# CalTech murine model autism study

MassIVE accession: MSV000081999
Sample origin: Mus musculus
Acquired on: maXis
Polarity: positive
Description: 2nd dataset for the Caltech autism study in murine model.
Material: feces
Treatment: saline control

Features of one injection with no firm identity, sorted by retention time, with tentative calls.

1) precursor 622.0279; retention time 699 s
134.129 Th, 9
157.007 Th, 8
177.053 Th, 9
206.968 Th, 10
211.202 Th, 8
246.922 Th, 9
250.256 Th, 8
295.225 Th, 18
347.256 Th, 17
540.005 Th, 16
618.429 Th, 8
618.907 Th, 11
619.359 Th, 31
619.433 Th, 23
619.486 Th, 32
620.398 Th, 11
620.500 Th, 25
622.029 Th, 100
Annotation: Fragments with one fitting formula: 134.129 C5H16N3O+. No formula scored well. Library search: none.

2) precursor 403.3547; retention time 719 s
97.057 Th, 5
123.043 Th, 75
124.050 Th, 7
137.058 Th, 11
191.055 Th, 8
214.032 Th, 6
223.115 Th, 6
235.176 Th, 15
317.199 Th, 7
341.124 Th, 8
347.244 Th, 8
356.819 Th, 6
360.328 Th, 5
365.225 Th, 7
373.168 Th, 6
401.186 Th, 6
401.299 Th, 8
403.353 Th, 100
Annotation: Fragments with one fitting formula: 124.050 C5H6N3O+, 123.043 C7H7O2+. No formula scored well. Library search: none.

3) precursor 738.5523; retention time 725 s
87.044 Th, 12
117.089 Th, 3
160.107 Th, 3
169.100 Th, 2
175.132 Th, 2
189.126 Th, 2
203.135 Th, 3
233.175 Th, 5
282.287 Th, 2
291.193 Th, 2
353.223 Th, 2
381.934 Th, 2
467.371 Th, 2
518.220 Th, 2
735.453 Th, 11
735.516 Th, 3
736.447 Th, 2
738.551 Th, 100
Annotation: Fragments with one fitting formula: 160.107 C6H14N3O2+, 87.044 C4H7O2+. No formula scored well. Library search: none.
